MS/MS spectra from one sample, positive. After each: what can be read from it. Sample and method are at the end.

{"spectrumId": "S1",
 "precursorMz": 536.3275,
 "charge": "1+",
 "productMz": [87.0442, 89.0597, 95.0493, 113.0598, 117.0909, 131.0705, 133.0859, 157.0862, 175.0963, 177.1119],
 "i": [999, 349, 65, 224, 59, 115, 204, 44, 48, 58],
 "ion": ["C4H7O2+", "C4H9O2+", "C6H7O+", "C6H9O2+", "C6H13O2+", "C6H11O3+", "C6H13O3+", "C8H13O3+", "C8H15O4+", "C8H17O4+"]}
Call: Likely formula C22H46O13 ([M+NH4]+, ion C22H50NO13+). Class: Organooxygen compounds. Estimated probability 0.84. Observed at 238 s.

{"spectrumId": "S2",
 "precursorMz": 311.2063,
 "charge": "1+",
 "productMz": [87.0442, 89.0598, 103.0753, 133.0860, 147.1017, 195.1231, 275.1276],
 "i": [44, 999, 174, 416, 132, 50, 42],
 "ion": ["C4H7O2+", "C4H9O2+", "C5H11O2+", "C6H13O3+ (loss of C8H18O4)", "C7H15O3+ (loss of C7H16O4)", "C8H19O5+ (loss of C6H12O2)", ""]}
Call: Likely formula C14H30O7 ([M+H]+, ion C14H31O7+). Class: Organooxygen compounds. Estimated probability 0.81. Observed at 240 s.

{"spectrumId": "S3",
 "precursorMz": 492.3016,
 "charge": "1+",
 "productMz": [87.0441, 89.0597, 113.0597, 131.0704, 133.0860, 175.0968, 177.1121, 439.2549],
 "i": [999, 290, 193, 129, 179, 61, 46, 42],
 "ion": ["C4H7O2+", "C4H9O2+", "C6H9O2+", "C6H11O3+", "C6H13O3+", "C8H15O4+", "C8H17O4+", "C20H39O10+ (loss of 2 H2O + NH3)"]}
Call: Tentatively OCCOCCOCCOCCOCCOOCCOCCOCCOCCOCCO or a related isomer (C20H42O12, [M+NH4]+). Class: Organooxygen compounds. Estimated probability 0.52. Observed at 240 s.
Structure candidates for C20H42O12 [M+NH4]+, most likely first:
OCCOCCOCCOCCOCCOOCCOCCOCCOCCOCCO, p=0.20
none of these, p=0.80

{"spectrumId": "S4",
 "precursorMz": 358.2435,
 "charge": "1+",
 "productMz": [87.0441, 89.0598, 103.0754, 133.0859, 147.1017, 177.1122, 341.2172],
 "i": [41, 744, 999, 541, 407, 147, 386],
 "ion": ["C4H7O2+", "C4H9O2+", "C5H11O2+ (piece *CCOCCOC)", "C6H13O3+", "C7H15O3+ (piece *CCOCCOCCOC)", "C8H17O4+ (loss of C7H19NO4)", "C15H33O8+ (loss of NH3)"]}
Call: Likely COCCOCCOCCOCCOCCOCCOCCO (C15H32O8, [M+NH4]+). Class: Organooxygen compounds. Estimated probability 0.76. Observed at 242 s.
Structure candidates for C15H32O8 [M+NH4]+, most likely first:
COCCOCCOCCOCCOCCOCCOCCO, p=0.76
none of these, p=0.24

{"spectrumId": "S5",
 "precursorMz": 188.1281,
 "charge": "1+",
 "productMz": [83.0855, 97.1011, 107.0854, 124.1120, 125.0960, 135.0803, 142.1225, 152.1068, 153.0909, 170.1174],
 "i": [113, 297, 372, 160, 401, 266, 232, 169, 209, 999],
 "ion": ["C6H11+ (loss of C3H7NO3)", "C7H13+ (loss of C2H5NO3)", "C8H11+ (loss of CH7NO3)", "C8H14N+ (loss of CH2O2 + H2O)", "C8H13O+ (loss of CH5NO2)", "C9H11O+ (loss of 2 H2O + NH3)", "C8H16NO+ (loss of CH2O2)", "C9H14NO+ (loss of 2 H2O)", "C9H13O2+ (loss of H2O + NH3)", "C9H16NO2+ (loss of H2O)"]}
Call: [M+H]+ of C9H17NO3; best candidate, uncertain: 9-amino-9-oxononanoic acid, NC(=O)CCCCCCCC(=O)O. Class: Fatty Acyls. Estimated probability 0.53. Observed at 246 s.
Structure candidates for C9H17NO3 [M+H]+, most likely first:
9-amino-9-oxononanoic acid, NC(=O)CCCCCCCC(=O)O, p=0.53
8-amino-7-oxononanoic acid, CC(N)C(=O)CCCCCC(=O)O, p=0.07
8-amino-2-methyl-8-oxooctanoic acid, CC(CCCCCC(N)=O)C(=O)O, p=0.05
none of these, p=0.35

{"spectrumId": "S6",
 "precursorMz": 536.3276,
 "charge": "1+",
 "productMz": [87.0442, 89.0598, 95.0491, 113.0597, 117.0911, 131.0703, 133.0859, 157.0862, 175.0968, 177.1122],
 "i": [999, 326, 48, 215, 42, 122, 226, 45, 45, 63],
 "ion": ["C4H7O2+", "C4H9O2+", "C6H7O+", "C6H9O2+", "C6H13O2+", "C6H11O3+", "C6H13O3+", "C8H13O3+", "C8H15O4+", "C8H17O4+"]}
Call: Likely formula C22H46O13 ([M+NH4]+, ion C22H50NO13+). Class: Organooxygen compounds. Estimated probability 0.84. Observed at 250 s.

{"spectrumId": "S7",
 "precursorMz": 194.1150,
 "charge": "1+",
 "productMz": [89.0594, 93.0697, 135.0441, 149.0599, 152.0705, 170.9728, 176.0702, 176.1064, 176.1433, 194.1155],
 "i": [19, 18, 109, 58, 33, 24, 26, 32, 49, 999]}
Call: Best ion formula, uncertain: C9H17NNaO2+. The call may need more than this one scan. Observed at 252 s.

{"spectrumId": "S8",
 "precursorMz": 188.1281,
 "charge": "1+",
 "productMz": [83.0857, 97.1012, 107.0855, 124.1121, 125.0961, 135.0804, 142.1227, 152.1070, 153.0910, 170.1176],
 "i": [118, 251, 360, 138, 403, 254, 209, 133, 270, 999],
 "ion": ["C6H11+ (loss of C3H7NO3)", "C7H13+ (loss of C2H5NO3)", "C8H11+ (loss of CH7NO3)", "C8H14N+ (loss of CH2O2 + H2O)", "C8H13O+ (loss of CH5NO2)", "C9H11O+ (loss of 2 H2O + NH3)", "C8H16NO+ (loss of CH2O2)", "C9H14NO+ (loss of 2 H2O)", "C9H13O2+ (loss of H2O + NH3)", "C9H16NO2+ (loss of H2O)"]}
Call: [M+H]+ of C9H17NO3; best candidate, uncertain: 9-amino-9-oxononanoic acid, NC(=O)CCCCCCCC(=O)O. Class: Fatty Acyls. Estimated probability 0.53. Observed at 252 s.
Structure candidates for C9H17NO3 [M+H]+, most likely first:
9-amino-9-oxononanoic acid, NC(=O)CCCCCCCC(=O)O, p=0.53
8-amino-7-oxononanoic acid, CC(N)C(=O)CCCCCC(=O)O, p=0.07
8-amino-2-methyl-8-oxooctanoic acid, CC(CCCCCC(N)=O)C(=O)O, p=0.05
none of these, p=0.35

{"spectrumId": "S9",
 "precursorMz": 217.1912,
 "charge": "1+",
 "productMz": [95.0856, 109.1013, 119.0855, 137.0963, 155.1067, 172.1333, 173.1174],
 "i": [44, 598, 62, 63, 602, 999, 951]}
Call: Possibly a dimer of the ion at 109.1013. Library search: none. Formula: undetermined. Precursor loses C2H7N to 172.1333. Small ions: 172.1333 C9H18NO2+, 109.1013 C8H13+. Observed at 256 s.

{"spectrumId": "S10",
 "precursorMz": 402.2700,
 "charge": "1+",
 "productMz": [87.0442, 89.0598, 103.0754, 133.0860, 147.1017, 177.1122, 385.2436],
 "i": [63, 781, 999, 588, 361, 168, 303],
 "ion": ["C4H7O2+", "C4H9O2+", "C5H11O2+ (piece *CCOCCOC)", "C6H13O3+", "C7H15O3+ (piece *CCOCCOCCOC)", "C8H17O4+", "C17H37O9+ (loss of NH3)"]}
Call: Likely COCCOCCOCCOCCOCCOCCOCCOCCO (C17H36O9, [M+NH4]+). Class: Organooxygen compounds. Estimated probability 0.77. Observed at 258 s.
Structure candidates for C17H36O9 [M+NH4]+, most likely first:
COCCOCCOCCOCCOCCOCCOCCOCCO, p=0.77
none of these, p=0.23

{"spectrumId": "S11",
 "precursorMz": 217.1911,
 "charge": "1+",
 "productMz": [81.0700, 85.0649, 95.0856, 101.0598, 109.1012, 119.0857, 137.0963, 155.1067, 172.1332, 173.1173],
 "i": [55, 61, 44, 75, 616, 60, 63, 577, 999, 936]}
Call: Possibly a dimer of the ion at 109.1012. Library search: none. Formula: undetermined. Precursor loses C2H7N to 172.1332. Small ions: 172.1332 C9H18NO2+, 109.1012 C8H13+, 101.0598 C5H9O2+, 85.0649 C5H9O+, 81.0700 C6H9+. Observed at 262 s.

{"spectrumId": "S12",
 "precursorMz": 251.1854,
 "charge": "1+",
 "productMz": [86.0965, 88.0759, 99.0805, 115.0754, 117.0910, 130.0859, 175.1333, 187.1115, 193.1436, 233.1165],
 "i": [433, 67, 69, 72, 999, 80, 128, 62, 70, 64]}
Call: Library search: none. Formula: undetermined. Small ions: 117.0910 C6H13O2+, 88.0759 C4H10NO+, 86.0965 C5H12N+. Often a marker: 86.0965 (leucine or isoleucine immonium); isomers are possible. Observed at 269 s.

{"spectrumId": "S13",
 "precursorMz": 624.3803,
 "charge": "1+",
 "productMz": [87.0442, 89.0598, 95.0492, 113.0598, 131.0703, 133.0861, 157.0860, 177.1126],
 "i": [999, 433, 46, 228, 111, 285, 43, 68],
 "ion": ["C4H7O2+", "C4H9O2+", "C6H7O+", "C6H9O2+", "C6H11O3+", "C6H13O3+", "C8H13O3+", "C8H17O4+"]}
Call: Best ion formula, uncertain: C26H58NO15+. This ion alone may not settle the call. Estimated probability 0.82. Observed at 269 s.

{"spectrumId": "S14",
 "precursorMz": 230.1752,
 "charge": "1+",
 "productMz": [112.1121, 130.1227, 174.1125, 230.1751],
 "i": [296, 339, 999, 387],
 "ion": ["C7H14N+ (loss of C5H10O3)", "C7H16NO+ (piece *N1CCCCC1CCO)", "C8H16NO3+ (piece *OC(=O)N1CCCCC1CCO)", "C12H24NO3+ (precursor)"]}
Call: Likely Icaridin, CCC(C)OC(=O)N1CCCCC1CCO (C12H23NO3, [M+H]+). Class: Piperidines. Estimated probability 0.81. Observed at 271 s.
Structure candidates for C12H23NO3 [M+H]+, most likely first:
Icaridin, CCC(C)OC(=O)N1CCCCC1CCO, p=0.81
none of these, p=0.19

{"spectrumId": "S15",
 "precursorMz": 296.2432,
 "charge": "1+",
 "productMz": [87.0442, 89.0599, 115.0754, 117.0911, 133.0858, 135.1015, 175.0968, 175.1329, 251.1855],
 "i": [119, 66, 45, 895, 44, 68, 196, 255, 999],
 "ion": ["C4H7O2+", "C4H9O2+", "C6H11O2+ (loss of C8H23NO3)", "C6H13O2+ (loss of C8H21NO3)", "C6H13O3+ (loss of C8H21NO2)", "C6H15O3+ (loss of C8H19NO2)", "", "", "C12H27O5+ (loss of C2H7N)"]}
Call: [M+NH4]+ of C14H30O5; best candidate, uncertain: CCOCC(C)OCC(C)OCC(C)OCC(C)O. Class: Organooxygen compounds. Estimated probability 0.60. Observed at 275 s.
Structure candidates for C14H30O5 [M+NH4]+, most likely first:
CCOCC(C)OCC(C)OCC(C)OCC(C)O, p=0.60
2-[2-[2-(2-ethoxypropoxy)propoxy]propoxy]propan-1-ol, CCOC(C)COC(C)COC(C)COC(C)CO, p=0.06
none of these, p=0.34

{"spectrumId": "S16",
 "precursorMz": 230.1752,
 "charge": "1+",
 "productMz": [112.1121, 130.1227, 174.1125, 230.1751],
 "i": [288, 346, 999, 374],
 "ion": ["C7H14N+ (loss of C5H10O3)", "C7H16NO+ (piece *N1CCCCC1CCO)", "C8H16NO3+ (piece *OC(=O)N1CCCCC1CCO)", "C12H24NO3+ (precursor)"]}
Call: Likely Icaridin, CCC(C)OC(=O)N1CCCCC1CCO (C12H23NO3, [M+H]+). Class: Piperidines. Estimated probability 0.81. Observed at 277 s.
Structure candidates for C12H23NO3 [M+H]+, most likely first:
Icaridin, CCC(C)OC(=O)N1CCCCC1CCO, p=0.81
none of these, p=0.19

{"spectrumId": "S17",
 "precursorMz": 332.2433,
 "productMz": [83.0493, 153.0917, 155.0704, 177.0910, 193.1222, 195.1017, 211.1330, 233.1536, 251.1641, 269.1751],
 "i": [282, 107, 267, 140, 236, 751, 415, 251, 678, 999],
 "ion": ["C5H7O+", "C9H13O2+ (loss of C8H21NO3)", "C8H11O3+ (loss of C9H23NO2)", "C11H13O2+ (loss of C6H21NO3)", "", "", "", "C15H21O2+ (loss of C2H13NO3)", "C15H23O3+ (loss of C2H11NO2)", "C15H25O4+ (loss of C2H9NO)"]}
Call: Likely formula C17H30O5 ([M+NH4]+, ion C17H34NO5+). Estimated probability 0.80. Observed at 294 s.

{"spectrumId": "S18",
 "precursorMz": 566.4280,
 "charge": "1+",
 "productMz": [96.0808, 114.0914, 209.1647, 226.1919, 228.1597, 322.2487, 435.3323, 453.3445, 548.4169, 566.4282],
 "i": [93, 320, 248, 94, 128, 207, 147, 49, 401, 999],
 "ion": ["C6H10N+", "C6H12NO+", "C12H21N2O+", "C12H24N3O+", "C12H22NO3+", "C18H32N3O2+", "C24H43N4O3+ (loss of C6H13NO2)", "C24H45N4O4+ (loss of C6H11NO)", "C30H54N5O4+ (loss of H2O)", "C30H56N5O5+ (precursor)"]}
Call: [M+H]+ of C30H55N5O5; best candidate, uncertain: O=C1CCCCCNC(=O)CCCCCNC(=O)CCCCCNC(=O)CCCCCNC(=O)CCCCCN1. Estimated probability 0.58. Observed at 295 s.
Structure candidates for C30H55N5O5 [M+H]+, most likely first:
O=C1CCCCCNC(=O)CCCCCNC(=O)CCCCCNC(=O)CCCCCNC(=O)CCCCCN1, p=0.58
none of these, p=0.42

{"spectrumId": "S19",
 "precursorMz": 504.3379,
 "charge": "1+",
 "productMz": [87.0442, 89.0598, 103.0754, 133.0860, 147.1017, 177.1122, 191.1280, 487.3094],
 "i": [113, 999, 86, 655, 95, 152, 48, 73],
 "ion": ["C4H7O2+", "C4H9O2+", "C5H11O2+", "C6H13O3+", "C7H15O3+", "C8H17O4+", "C9H19O4+", ""]}
Call: Tentatively OCCOCCOCCOCCOCCCCOCCOCCOCCOCCOCCO or a related isomer (C22H46O11, [M+NH4]+). Class: Organooxygen compounds. Estimated probability 0.52. Observed at 295 s.
Structure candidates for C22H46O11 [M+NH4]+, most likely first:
CCOCCOCCOCCOCCOCCOCCOCCOCCOCCOCCO, p=0.30
OCCOCCOCCOCCOCCCCOCCOCCOCCOCCOCCO, p=0.03
none of these, p=0.67

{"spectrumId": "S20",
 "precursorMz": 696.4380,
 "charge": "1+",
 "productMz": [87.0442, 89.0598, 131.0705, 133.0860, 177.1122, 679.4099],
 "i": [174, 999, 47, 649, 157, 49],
 "ion": ["C4H7O2+", "C4H9O2+ (piece *CCOCCO)", "C6H11O3+", "C6H13O3+ (piece *CCOCCOCCO)", "C8H17O4+ (piece *CCOCCOCCOCCO)", "C30H63O16+ (loss of NH3)"]}
Call: Likely HO-PEG15-OH, OCCOCCOCCOCCOCCOCCOCCOCCOCCOCCOCCOCCOCCOCCOCCO (C30H62O16, [M+NH4]+). Class: Organooxygen compounds. Estimated probability 0.89. Observed at 297 s.
Structure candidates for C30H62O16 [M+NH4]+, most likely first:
HO-PEG15-OH, OCCOCCOCCOCCOCCOCCOCCOCCOCCOCCOCCOCCOCCOCCOCCO, p=0.89
none of these, p=0.11

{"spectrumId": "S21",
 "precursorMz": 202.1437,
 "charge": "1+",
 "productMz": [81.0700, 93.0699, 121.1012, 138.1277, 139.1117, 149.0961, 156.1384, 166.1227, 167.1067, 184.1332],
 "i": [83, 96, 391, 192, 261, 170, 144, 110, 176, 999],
 "ion": ["C6H9+ (loss of C4H11NO3)", "C7H9+ (loss of C3H11NO3)", "C9H13+ (loss of CH7NO3)", "C9H16N+ (loss of CH2O2 + H2O)", "C9H15O+ (loss of CH5NO2)", "C10H13O+ (loss of 2 H2O + NH3)", "C9H18NO+ (loss of CH2O2)", "C10H16NO+ (loss of 2 H2O)", "C10H15O2+ (loss of H2O + NH3)", "C10H18NO2+ (loss of H2O)"]}
Call: [M+H]+ of C10H19NO3; best candidate, uncertain: 10-amino-10-oxodecanoic acid, NC(=O)CCCCCCCCC(=O)O. Class: Fatty Acyls. Estimated probability 0.62. Observed at 299 s.
Structure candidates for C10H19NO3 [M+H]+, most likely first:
10-amino-10-oxodecanoic acid, NC(=O)CCCCCCCCC(=O)O, p=0.62
8-amino-3,6-dimethyl-8-oxooctanoic acid, CC(CCC(C)CC(=O)O)CC(N)=O, p=0.08
none of these, p=0.30

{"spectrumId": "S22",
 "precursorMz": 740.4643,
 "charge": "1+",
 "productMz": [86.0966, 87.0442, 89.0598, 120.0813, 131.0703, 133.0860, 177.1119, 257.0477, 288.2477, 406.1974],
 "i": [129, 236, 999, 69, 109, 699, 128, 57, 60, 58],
 "ion": ["", "C4H7O2+", "C4H9O2+ (piece *CCOCCO)", "", "C6H11O3+", "C6H13O3+ (piece *CCOCCOCCO)", "C8H17O4+ (piece *CCOCCOCCOCCO)", "", "", ""]}
Call: Likely HO-PEG16-OH, OCCOCCOCCOCCOCCOCCOCCOCCOCCOCCOCCOCCOCCOCCOCCOCCO (C32H66O17, [M+NH4]+). Class: Organooxygen compounds. Estimated probability 0.81. Observed at 306 s.
Structure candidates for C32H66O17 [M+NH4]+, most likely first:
HO-PEG16-OH, OCCOCCOCCOCCOCCOCCOCCOCCOCCOCCOCCOCCOCCOCCOCCOCCO, p=0.81
none of these, p=0.19

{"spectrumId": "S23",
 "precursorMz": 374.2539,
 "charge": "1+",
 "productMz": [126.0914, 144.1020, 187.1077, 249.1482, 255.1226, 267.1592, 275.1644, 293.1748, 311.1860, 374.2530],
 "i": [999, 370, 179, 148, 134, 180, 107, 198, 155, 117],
 "ion": ["C7H12NO+", "C7H14NO2+", "", "", "", "", "C17H23O3+ (loss of C2H13NO3)", "C17H25O4+ (loss of C2H11NO2)", "C17H27O5+ (loss of C2H9NO)", "C19H36NO6+ (precursor)"]}
Call: Best ion formula, uncertain: C19H36NO6+. Estimated probability 0.56. Observed at 307 s.

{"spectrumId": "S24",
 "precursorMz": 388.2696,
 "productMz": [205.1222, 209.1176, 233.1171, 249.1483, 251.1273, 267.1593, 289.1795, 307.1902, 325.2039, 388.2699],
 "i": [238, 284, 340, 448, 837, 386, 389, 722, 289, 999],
 "ion": ["C13H17O2+ (loss of C7H21NO4)", "C12H17O3+ (loss of C8H21NO3)", "", "", "", "", "C18H25O3+ (loss of C2H13NO3)", "C18H27O4+ (loss of C2H11NO2)", "", "C20H38NO6+ (precursor)"]}
Call: Best ion formula, uncertain: C20H38NO6+. Estimated probability 0.75. Observed at 311 s.

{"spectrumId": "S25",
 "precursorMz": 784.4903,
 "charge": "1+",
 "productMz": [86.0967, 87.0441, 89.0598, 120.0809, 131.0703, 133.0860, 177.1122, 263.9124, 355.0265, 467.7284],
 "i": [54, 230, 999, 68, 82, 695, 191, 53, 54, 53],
 "ion": ["", "C4H7O2+", "C4H9O2+ (piece *CCOCCO)", "", "C6H11O3+", "C6H13O3+ (piece *CCOCCOCCO)", "C8H17O4+ (piece *CCOCCOCCOCCO)", "", "", ""]}
Call: Likely HO-PEG17-OH, OCCOCCOCCOCCOCCOCCOCCOCCOCCOCCOCCOCCOCCOCCOCCOCCOCCO (C34H70O18, [M+NH4]+). Class: Organooxygen compounds. Estimated probability 0.85. Observed at 312 s.
Structure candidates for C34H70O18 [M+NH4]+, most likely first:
HO-PEG17-OH, OCCOCCOCCOCCOCCOCCOCCOCCOCCOCCOCCOCCOCCOCCOCCOCCOCCO, p=0.85
none of these, p=0.15

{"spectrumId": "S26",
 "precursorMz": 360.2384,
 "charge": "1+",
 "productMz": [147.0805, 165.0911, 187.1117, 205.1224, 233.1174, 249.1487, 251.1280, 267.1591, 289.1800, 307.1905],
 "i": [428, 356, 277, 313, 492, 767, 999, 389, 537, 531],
 "ion": ["C10H11O+", "C10H13O2+ (loss of C8H21NO4)", "C13H15O+ (loss of C5H19NO5)", "", "", "C15H21O3+ (loss of C3H13NO3)", "", "C15H23O4+ (loss of C3H11NO2)", "C18H25O3+ (loss of H9NO3)", "C18H27O4+ (loss of 2 H2O + NH3)"]}
Call: Likely formula C18H30O6 ([M+NH4]+, ion C18H34NO6+). Estimated probability 0.90. Observed at 313 s.

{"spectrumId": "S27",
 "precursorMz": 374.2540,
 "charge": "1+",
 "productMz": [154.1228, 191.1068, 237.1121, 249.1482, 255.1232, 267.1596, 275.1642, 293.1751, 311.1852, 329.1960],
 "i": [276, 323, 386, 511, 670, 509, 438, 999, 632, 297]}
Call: Likely calcium adduct ion: CaC14H39N4O3Na+. Estimated probability 0.64. Observed at 313 s.

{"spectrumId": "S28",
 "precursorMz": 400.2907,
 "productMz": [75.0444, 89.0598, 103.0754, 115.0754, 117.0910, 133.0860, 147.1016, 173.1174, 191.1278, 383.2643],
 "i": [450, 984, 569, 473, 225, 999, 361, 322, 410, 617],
 "ion": ["C3H7O2+", "C4H9O2+", "C5H11O2+", "C6H11O2+", "C6H13O2+", "C6H13O3+", "C7H15O3+", "C9H17O3+", "C9H19O4+", "C18H39O8+ (loss of NH3)"]}
Call: Likely formula C18H38O8 ([M+NH4]+, ion C18H42NO8+). Class: Organooxygen compounds. Estimated probability 0.81. Observed at 315 s.

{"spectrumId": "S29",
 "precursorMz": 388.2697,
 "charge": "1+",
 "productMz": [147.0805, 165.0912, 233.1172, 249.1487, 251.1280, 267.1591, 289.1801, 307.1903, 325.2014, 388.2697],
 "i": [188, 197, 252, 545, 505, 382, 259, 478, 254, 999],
 "ion": ["C10H11O+", "C10H13O2+", "", "", "", "", "C18H25O3+ (loss of C2H13NO3)", "C18H27O4+ (loss of C2H11NO2)", "C18H29O5+ (loss of C2H9NO)", "C20H38NO6+ (precursor)"]}
Call: Best ion formula, uncertain: C20H38NO6+. Estimated probability 0.75. Observed at 317 s.

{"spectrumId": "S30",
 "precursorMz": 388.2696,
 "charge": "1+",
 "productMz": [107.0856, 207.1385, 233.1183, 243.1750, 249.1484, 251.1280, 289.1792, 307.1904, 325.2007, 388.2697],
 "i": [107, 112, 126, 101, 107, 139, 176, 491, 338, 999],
 "ion": ["C8H11+", "C13H19O2+ (loss of C7H19NO4)", "", "C17H23O+ (loss of C3H15NO5)", "", "", "C18H25O3+ (loss of C2H13NO3)", "C18H27O4+ (loss of C2H11NO2)", "C18H29O5+ (loss of C2H9NO)", "C20H38NO6+ (precursor)"]}
Call: Best ion formula, uncertain: C20H38NO6+. Estimated probability 0.52. Observed at 323 s.

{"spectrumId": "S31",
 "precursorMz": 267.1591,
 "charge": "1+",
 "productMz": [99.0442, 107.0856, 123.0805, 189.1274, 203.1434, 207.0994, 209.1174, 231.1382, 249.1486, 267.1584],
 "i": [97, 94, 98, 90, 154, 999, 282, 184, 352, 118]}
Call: Ion formula C15H23O4+; adduct and structure open. Observed at 326 s.

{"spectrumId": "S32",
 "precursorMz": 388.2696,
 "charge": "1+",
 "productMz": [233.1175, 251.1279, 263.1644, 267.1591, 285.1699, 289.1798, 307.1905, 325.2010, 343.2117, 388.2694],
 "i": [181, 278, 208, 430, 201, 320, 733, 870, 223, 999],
 "ion": ["", "", "", "", "C15H25O5+ (loss of C5H13NO)", "C18H25O3+ (loss of C2H13NO3)", "C18H27O4+ (loss of C2H11NO2)", "C18H29O5+ (loss of C2H9NO)", "C18H31O6+ (loss of C2H7N)", "C20H38NO6+ (precursor)"]}
Call: Best ion formula, uncertain: C20H38NO6+. Estimated probability 0.52. Observed at 329 s.

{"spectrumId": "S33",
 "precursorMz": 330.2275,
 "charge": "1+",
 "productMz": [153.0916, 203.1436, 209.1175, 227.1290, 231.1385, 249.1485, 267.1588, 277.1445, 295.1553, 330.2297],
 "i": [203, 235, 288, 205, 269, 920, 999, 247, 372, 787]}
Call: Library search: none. Formula: undetermined. Observed at 332 s.

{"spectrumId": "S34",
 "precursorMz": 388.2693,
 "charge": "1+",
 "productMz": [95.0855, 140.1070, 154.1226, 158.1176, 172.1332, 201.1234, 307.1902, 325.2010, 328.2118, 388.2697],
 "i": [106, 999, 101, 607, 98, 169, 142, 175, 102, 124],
 "ion": ["C7H11+", "", "C9H16NO+", "C8H16NO2+", "C9H18NO2+", "", "C18H27O4+ (loss of C2H11NO2)", "C18H29O5+ (loss of C2H9NO)", "C17H30NO5+ (loss of C3H8O)", "C20H38NO6+ (precursor)"]}
Call: Best ion formula, uncertain: C20H38NO6+. This scan alone may not settle the call. Estimated probability 0.71. Observed at 335 s.

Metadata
Source given for the study: environmental samples
Mass spectrometer: Q Exactive
Study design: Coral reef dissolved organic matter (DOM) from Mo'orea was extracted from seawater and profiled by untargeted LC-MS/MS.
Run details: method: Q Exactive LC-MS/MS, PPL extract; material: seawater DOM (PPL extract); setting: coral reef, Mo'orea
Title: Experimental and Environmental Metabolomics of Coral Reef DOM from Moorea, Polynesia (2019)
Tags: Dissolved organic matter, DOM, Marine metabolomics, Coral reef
